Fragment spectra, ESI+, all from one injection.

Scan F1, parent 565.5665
MZ 281.296 INT 168 (C18H37N2+)
MZ 282.279 INT 999 (C18H36NO+)
MZ 283.282 INT 251
MZ 299.304 INT 218
MZ 300.310 INT 90
MZ 309.290 INT 45 (C19H37N2O+)
MZ 309.323 INT 115
MZ 310.311 INT 855 (C20H40NO+)
MZ 311.314 INT 152
MZ 327.336 INT 210 (C20H43N2O+)
MZ 565.559 INT 61
Assignment: [M+H]+ of C36H72N2O2; probably N-[2-(hexadecanoylamino)ethyl]octadecanamide, CCCCCCCCCCCCCCCCCC(=O)NCCNC(=O)CCCCCCCCCCCCCCC or a near isomer. Likely class: Fatty Acyls. Retention 595 s.
Chance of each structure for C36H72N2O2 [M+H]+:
  N-[2-(hexadecanoylamino)ethyl]octadecanamide, CCCCCCCCCCCCCCCCCC(=O)NCCNC(=O)CCCCCCCCCCCCCCC 0.73
  none of these 0.27

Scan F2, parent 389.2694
MZ 133.102 INT 300 (C10H13+)
MZ 159.116 INT 438 (C12H15+)
MZ 175.112 INT 315 (C12H15O+)
MZ 197.135 INT 466
MZ 199.148 INT 380 (C15H19+)
MZ 209.134 INT 287
MZ 213.164 INT 269 (C16H21+)
MZ 225.163 INT 325
MZ 227.144 INT 332 (C16H19O+)
MZ 243.138 INT 335 (C16H19O2+)
MZ 245.153 INT 286 (C16H21O2+)
MZ 335.236 INT 832 (C24H31O+ (3 H2O lost))
MZ 353.245 INT 999
MZ 371.258 INT 475 (C24H35O3+ (H2O lost))
Assignment: Composition C24H37O4+; not identified further. Likely class: Steroids and steroid derivatives. Retention 303 s.

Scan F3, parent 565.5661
MZ 80.948 INT 32
MZ 281.295 INT 161 (C18H37N2+)
MZ 282.279 INT 999 (C18H36NO+)
MZ 283.281 INT 268
MZ 299.306 INT 270 (C18H39N2O+)
MZ 300.314 INT 45
MZ 309.325 INT 178
MZ 310.311 INT 986 (C20H40NO+)
MZ 311.314 INT 223
MZ 312.315 INT 54
MZ 327.337 INT 298 (C20H43N2O+)
MZ 328.334 INT 62
MZ 562.399 INT 42
MZ 563.376 INT 63
Assignment: [M+H]+ of C36H72N2O2; probably N-[2-(hexadecanoylamino)ethyl]octadecanamide, CCCCCCCCCCCCCCCCCC(=O)NCCNC(=O)CCCCCCCCCCCCCCC or a near isomer. Retention 596 s.
Chance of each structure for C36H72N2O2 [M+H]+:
  N-[2-(hexadecanoylamino)ethyl]octadecanamide, CCCCCCCCCCCCCCCCCC(=O)NCCNC(=O)CCCCCCCCCCCCCCC 0.73
  none of these 0.27

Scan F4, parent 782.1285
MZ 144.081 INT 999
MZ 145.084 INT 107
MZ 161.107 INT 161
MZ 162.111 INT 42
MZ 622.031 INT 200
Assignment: By mass alone: 161.107 C10H13N2+, 144.081 C10H10N+. No confident formula. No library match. Retention 110 s.

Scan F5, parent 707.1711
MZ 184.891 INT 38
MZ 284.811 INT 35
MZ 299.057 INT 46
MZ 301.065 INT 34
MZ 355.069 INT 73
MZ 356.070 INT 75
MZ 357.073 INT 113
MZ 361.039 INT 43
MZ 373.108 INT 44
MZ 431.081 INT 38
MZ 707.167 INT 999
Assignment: Reads as siloxane background ion. Retention 571 s.

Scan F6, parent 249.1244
MZ 143.074 INT 153 (C10H9N+•)
MZ 144.081 INT 999 (C10H10N+)
MZ 145.082 INT 123
MZ 154.065 INT 121 (C11H8N+ (C2H9NO3 lost))
MZ 156.080 INT 206 (C11H10N+ (C2H7NO3 lost))
MZ 158.096 INT 595 (C11H12N+ (C2H5NO3 lost))
MZ 159.099 INT 125
MZ 168.080 INT 602 (C12H10N+ (CH7NO3 lost))
MZ 169.085 INT 129
MZ 170.096 INT 117 (C12H12N+ (CH5NO3 lost))
MZ 172.075 INT 457
MZ 184.075 INT 130 (C12H10NO+ (CH7NO2 lost))
MZ 196.075 INT 216 (C13H10NO+ (2 H2O + NH3 lost))
MZ 214.085 INT 151
Assignment: C13H17N2O3+; most likely C13H16N2O3 as [M+H]+. No structure assigned. Retention 124 s.
Chance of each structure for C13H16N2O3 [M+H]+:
  2-amino-3-[2-(2-hydroxyethyl)-1H-indol-3-yl]propanoic acid, NC(Cc1c(CCO)[nH]c2ccccc12)C(=O)O 0.26
  NC(CC12COCC1Nc1ccccc12)C(=O)O 0.06
  NC(CC12CCOC1Nc1ccccc12)C(=O)O 0.04
  NC(CC12OCCC1Nc1ccccc12)C(=O)O 0.04
  none of these 0.60

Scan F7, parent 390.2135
MZ 86.097 INT 128 (C5H12N+)
MZ 103.054 INT 102 (C8H7+)
MZ 120.081 INT 999 (C8H10N+)
MZ 129.102 INT 99 (C6H13N2O+)
MZ 146.060 INT 78 (C9H8NO+)
MZ 147.112 INT 170 (C6H15N2O2+)
MZ 158.093 INT 94 (C6H12N3O2+)
MZ 167.082 INT 161 (C8H11N2O2+)
MZ 187.149 INT 74
MZ 195.085 INT 103
MZ 217.138 INT 83
MZ 249.121 INT 77
MZ 277.128 INT 85
MZ 294.180 INT 118
Assignment: Best ion formula, uncertain: C19H28N5O4+. Retention 212 s.

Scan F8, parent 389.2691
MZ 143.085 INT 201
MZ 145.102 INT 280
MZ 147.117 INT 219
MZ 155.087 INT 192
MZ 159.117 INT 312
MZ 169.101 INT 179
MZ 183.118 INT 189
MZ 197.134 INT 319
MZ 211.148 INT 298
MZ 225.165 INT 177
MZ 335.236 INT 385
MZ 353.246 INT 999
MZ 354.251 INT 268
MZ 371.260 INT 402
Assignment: Composition C24H37O4+; not identified further. Retention 274 s.

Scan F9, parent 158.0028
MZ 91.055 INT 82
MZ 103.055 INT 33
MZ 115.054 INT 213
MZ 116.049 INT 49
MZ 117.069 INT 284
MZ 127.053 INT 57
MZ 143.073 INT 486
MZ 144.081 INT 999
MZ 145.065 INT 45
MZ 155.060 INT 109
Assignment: No confident formula. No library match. Retention 117 s.

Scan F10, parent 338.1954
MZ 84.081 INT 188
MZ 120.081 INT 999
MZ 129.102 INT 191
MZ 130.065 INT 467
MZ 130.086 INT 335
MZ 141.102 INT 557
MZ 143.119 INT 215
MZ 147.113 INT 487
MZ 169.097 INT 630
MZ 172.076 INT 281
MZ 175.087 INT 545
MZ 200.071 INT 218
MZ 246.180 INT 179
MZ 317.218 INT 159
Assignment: By mass alone: 147.113 C6H15N2O2+, 141.102 C7H13N2O+, 130.086 C6H12NO2+, 130.065 C9H8N+, 129.102 C6H13N2O+, 120.081 C8H10N+, 84.081 C5H10N+. Possible markers: 130.065 (indole methylene), 120.081 (phenylalanine immonium), 84.081 (lysine or pipecolate immonium). No confident formula. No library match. Retention 176 s.

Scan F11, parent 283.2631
MZ 69.071 INT 414 (C5H9+)
MZ 81.071 INT 568 (C6H9+)
MZ 83.086 INT 554 (C6H11+)
MZ 93.070 INT 723 (C7H9+)
MZ 95.084 INT 617
MZ 97.065 INT 538 (C6H9O+)
MZ 97.101 INT 382 (C7H13+)
MZ 107.085 INT 999 (C8H11+)
MZ 109.101 INT 511 (C8H13+)
MZ 111.080 INT 334 (C7H11O+)
MZ 121.101 INT 829 (C9H13+)
MZ 135.116 INT 729 (C10H15+)
MZ 149.132 INT 525 (C11H17+)
MZ 163.148 INT 313
Assignment: C18H35O2+; most likely C18H34O2 as [M+H]+. No structure assigned. Retention 437 s.

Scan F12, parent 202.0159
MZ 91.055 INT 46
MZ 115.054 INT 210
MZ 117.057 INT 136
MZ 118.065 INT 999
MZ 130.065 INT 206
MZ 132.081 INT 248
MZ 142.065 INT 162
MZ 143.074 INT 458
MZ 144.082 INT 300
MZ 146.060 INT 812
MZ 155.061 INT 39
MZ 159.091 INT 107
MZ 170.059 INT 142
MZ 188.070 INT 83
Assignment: No confident formula. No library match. Retention 92 s.

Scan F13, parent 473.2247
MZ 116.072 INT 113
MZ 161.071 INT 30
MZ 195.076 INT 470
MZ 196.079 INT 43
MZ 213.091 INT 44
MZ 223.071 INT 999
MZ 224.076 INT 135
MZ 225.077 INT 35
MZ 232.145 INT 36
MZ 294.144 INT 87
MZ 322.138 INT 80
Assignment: Tentative formulas, best first: C20H33N4O9+ 0.15. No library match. Retention 136 s.

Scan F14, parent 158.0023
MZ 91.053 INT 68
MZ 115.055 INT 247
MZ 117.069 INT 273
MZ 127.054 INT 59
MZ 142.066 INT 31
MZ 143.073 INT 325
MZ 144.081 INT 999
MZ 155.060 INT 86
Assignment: No confident formula. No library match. Retention 116 s.

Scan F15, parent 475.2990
MZ 251.047 INT 999 (C12H12O4P+)
MZ 252.050 INT 139
MZ 269.054 INT 54
MZ 307.109 INT 971 (C16H20O4P+)
MZ 308.113 INT 227
MZ 363.173 INT 832 (C20H28O4P+)
MZ 364.175 INT 141
MZ 473.343 INT 33
Assignment: C28H44O4P+; most likely C28H43O4P as [M+H]+. No structure assigned. Likely class: Organic phosphoric acids and derivatives. Retention 508 s.
Chance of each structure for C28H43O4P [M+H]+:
  bis(2,4-ditert-butylphenyl) hydrogen phosphate, CC(C)(C)c1ccc(OP(=O)(O)Oc2ccc(C(C)(C)C)cc2C(C)(C)C)c(C(C)(C)C)c1 0.30
  bis(2,6-ditert-butylphenyl) hydrogen phosphate, CC(C)(C)c1cccc(C(C)(C)C)c1OP(=O)(O)Oc1c(C(C)(C)C)cccc1C(C)(C)C 0.07
  CC(C)(C)CC(C)(C)c1ccc(OP(=O)(O)Oc2ccc(C(C)(C)CC(C)(C)C)cc2)cc1 0.04
  bis(3,5-ditert-butylphenyl) hydrogen phosphate, CC(C)(C)c1cc(OP(=O)(O)Oc2cc(C(C)(C)C)cc(C(C)(C)C)c2)cc(C(C)(C)C)c1 0.03
  none of these 0.56

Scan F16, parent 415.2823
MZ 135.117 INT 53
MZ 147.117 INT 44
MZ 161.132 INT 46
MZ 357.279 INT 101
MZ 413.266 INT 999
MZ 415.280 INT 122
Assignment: Composition C24H40NaO4+; not identified further. Retention 346 s.

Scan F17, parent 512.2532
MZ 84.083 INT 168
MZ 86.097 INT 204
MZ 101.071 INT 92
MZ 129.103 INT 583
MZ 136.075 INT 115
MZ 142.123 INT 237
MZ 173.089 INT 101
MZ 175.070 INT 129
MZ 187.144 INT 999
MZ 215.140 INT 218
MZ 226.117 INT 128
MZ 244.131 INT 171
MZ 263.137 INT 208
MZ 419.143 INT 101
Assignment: By mass alone: 142.123 C8H16NO+, 136.075 C8H10NO+, 129.103 C6H13N2O+, 101.071 C4H9N2O+. No confident formula. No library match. Retention 186 s.

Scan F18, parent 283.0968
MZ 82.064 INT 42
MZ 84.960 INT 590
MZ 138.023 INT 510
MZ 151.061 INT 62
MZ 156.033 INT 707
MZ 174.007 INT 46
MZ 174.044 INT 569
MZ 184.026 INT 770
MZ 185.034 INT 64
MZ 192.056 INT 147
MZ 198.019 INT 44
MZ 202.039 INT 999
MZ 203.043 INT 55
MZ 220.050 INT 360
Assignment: Probably not a sample metabolite as such: calcium adduct ion, CaC11H19N2O4+. Retention 43 s.

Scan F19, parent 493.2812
MZ 86.095 INT 138
MZ 119.049 INT 144 (C8H7O+)
MZ 120.080 INT 140 (C8H10N+)
MZ 129.139 INT 104 (C7H17N2+)
MZ 155.120 INT 295
MZ 169.062 INT 167
MZ 201.126 INT 158 (C12H15N3+•)
MZ 229.204 INT 243
MZ 244.165 INT 246 (C11H22N3O3+)
MZ 251.069 INT 220 (C14H9N3O2+•)
MZ 265.086 INT 699 (C17H13O3+)
MZ 266.094 INT 272 (C17H14O3+•)
MZ 331.198 INT 170
MZ 493.281 INT 999 (precursor)
Assignment: C28H37N4O4+; most likely C28H36N4O4 as [M+H]+. No structure assigned. A better scan would help confirm this. Retention 194 s.
Chance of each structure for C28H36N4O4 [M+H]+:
  O=C1C2c3cc(ccc3OC2c2ccc(O)cc2)C2CC(O)=NCCCN1CCCCNCCCN2 0.22
  O=C1CC2NCCCNCCCCN(CCCN1)C(=O)C=Cc1ccc(O)c(c1)Oc1ccc2cc1 0.12
  O=C1CC2NCCCNCCCCN(CCCN1)C(=O)C1c3c(cccc32)OC1c1ccc(O)cc1 0.12
  none of these 0.54

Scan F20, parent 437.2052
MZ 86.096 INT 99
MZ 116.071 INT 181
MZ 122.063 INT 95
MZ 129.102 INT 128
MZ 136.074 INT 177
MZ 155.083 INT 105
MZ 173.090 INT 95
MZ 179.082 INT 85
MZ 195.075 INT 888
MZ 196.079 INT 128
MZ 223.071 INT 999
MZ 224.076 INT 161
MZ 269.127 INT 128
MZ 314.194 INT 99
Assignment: By mass alone: 116.071 C5H10NO2+, 86.096 C5H12N+. No confident formula. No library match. Retention 173 s.

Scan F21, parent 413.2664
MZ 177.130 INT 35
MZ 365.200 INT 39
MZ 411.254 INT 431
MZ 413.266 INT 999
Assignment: Composition C24H38NaO4+; not identified further. A better scan would help confirm this. Retention 338 s.

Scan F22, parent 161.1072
MZ 115.054 INT 211 (C9H7+ (CH6N2 lost))
MZ 116.060 INT 41
MZ 117.068 INT 150
MZ 118.069 INT 37
MZ 127.053 INT 66
MZ 128.050 INT 51
MZ 142.064 INT 46
MZ 143.073 INT 336 (C10H9N+•)
MZ 144.080 INT 999 (C10H10N+ (NH3 lost))
MZ 145.084 INT 109
MZ 155.061 INT 63
Assignment: Likely Tryptamine, NCCc1c[nH]c2ccccc12 (C10H12N2, [M+H]+). Likely class: Indoles and derivatives. Retention 110 s.
Chance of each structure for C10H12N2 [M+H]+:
  Tryptamine, NCCc1c[nH]c2ccccc12 0.83
  none of these 0.17

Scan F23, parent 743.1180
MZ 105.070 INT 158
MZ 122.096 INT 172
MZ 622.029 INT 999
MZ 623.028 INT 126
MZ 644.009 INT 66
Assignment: By mass alone: 122.096 C8H12N+, 105.070 C8H9+. No confident formula. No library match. Retention 56 s.

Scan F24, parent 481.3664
MZ 135.119 INT 156
MZ 149.133 INT 166 (C11H17+)
MZ 159.117 INT 161 (C12H15+)
MZ 161.133 INT 189 (C12H17+)
MZ 163.148 INT 327 (C12H19+)
MZ 175.148 INT 172 (C13H19+)
MZ 203.180 INT 238 (C15H23+)
MZ 215.180 INT 211 (C16H23+)
MZ 219.174 INT 168 (C15H23O+)
MZ 229.194 INT 159
MZ 247.206 INT 200 (C17H27O+)
MZ 423.360 INT 254 (C28H48NaO+ (C2H2O2 lost))
MZ 441.371 INT 207
MZ 481.364 INT 999 (precursor)
Assignment: C30H50NaO3+; most likely C30H50O3 as [M+Na]+. No structure assigned. Retention 444 s.

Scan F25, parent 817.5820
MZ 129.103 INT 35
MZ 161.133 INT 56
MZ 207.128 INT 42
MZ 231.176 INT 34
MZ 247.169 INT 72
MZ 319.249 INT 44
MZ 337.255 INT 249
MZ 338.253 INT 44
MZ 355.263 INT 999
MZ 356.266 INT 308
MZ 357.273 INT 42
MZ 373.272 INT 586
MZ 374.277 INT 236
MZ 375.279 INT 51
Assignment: Composition C48H81O10+; not identified further. Retention 266 s.

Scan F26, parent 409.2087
MZ 84.080 INT 142 (C5H10N+)
MZ 86.096 INT 444 (C5H12N+)
MZ 120.081 INT 160 (C8H10N+)
MZ 136.076 INT 592 (C8H10NO+)
MZ 138.091 INT 178 (C8H12NO+)
MZ 141.102 INT 388 (C7H13N2O+)
MZ 155.117 INT 705 (C8H15N2O+)
MZ 165.054 INT 155 (C9H9O3+)
MZ 166.085 INT 112 (C7H10N4O+•)
MZ 182.081 INT 112 (C9H12NO3+)
MZ 183.112 INT 326
MZ 200.139 INT 999 (C9H18N3O2+)
MZ 247.126 INT 131
MZ 333.148 INT 103
Assignment: Tentatively Asn-Leu-Tyr, CC(C)CC(NC(=O)C(N)CC(N)=O)C(=O)NC(Cc1ccc(O)cc1)C(=O)O or a related isomer (C19H28N4O6, [M+H]+). Retention 173 s.
Chance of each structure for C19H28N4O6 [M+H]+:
  Asn-Leu-Tyr, CC(C)CC(NC(=O)C(N)CC(N)=O)C(=O)NC(Cc1ccc(O)cc1)C(=O)O 0.42
  Asn-Ile-Tyr, CCC(C)C(NC(=O)C(N)CC(N)=O)C(=O)NC(Cc1ccc(O)cc1)C(=O)O 0.10
  none of these 0.48

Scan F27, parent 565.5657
MZ 281.295 INT 168 (C18H37N2+)
MZ 282.280 INT 891 (C18H36NO+)
MZ 283.284 INT 194
MZ 299.305 INT 281 (C18H39N2O+)
MZ 300.308 INT 33
MZ 309.326 INT 130 (C20H41N2+)
MZ 310.311 INT 999 (C20H40NO+)
MZ 311.314 INT 218
MZ 327.337 INT 249 (C20H43N2O+)
MZ 328.342 INT 34
MZ 565.571 INT 78 (precursor)
Assignment: [M+H]+ of C36H72N2O2; probably N-[2-(hexadecanoylamino)ethyl]octadecanamide, CCCCCCCCCCCCCCCCCC(=O)NCCNC(=O)CCCCCCCCCCCCCCC or a near isomer. Likely class: Fatty Acyls. Retention 598 s.
Chance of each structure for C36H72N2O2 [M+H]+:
  N-[2-(hexadecanoylamino)ethyl]octadecanamide, CCCCCCCCCCCCCCCCCC(=O)NCCNC(=O)CCCCCCCCCCCCCCC 0.73
  none of these 0.27

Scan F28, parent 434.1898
MZ 127.087 INT 175 (C6H11N2O+)
MZ 159.059 INT 99 (C6H11N2OS+)
MZ 169.097 INT 462 (C8H13N2O2+)
MZ 170.100 INT 101
MZ 201.069 INT 240
MZ 240.173 INT 92
MZ 272.141 INT 99
MZ 323.157 INT 116 (C12H27N4O2S2+)
MZ 374.171 INT 61
MZ 392.175 INT 191
MZ 393.183 INT 67
MZ 416.177 INT 120
MZ 417.175 INT 77
MZ 434.189 INT 999 (precursor)
Assignment: C17H32N5O4S2+; most likely C17H31N5O4S2 as [M+H]+. No structure assigned. A better scan would help confirm this. Retention 35 s.

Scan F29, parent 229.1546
MZ 70.065 INT 177 (C4H8N+)
MZ 96.081 INT 52 (C6H10N+)
MZ 114.055 INT 85 (C5H8NO2+)
MZ 114.091 INT 43 (C6H12NO+)
MZ 124.076 INT 44 (C7H10NO+)
MZ 142.086 INT 999 (C7H12NO2+ (C4H9NO lost))
MZ 143.089 INT 67
MZ 229.154 INT 871 (precursor)
Assignment: Tentatively Tmap, CC(C(=O)N1CCCC1C(=O)[O-])[N+](C)(C)C (C11H21N2O3, [M]+). Retention 28 s.
Chance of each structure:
  Tmap, CC(C(=O)N1CCCC1C(=O)[O-])[N+](C)(C)C as [M]+ 0.68
  C[N+](C)(C)CCC(=O)N1CCCC1C(=O)O as [M]+ (in silico) 0.03
  none of these 0.29

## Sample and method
Sample origin: Acinonyx jubatus
MS platform: maXis
Preparation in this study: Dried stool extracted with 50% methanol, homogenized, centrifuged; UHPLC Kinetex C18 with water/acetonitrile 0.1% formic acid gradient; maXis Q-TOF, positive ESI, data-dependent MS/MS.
Material: feces
Health: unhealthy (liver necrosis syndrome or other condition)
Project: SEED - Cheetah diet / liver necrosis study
Tags: cheetah, liver, diet, food, fecal
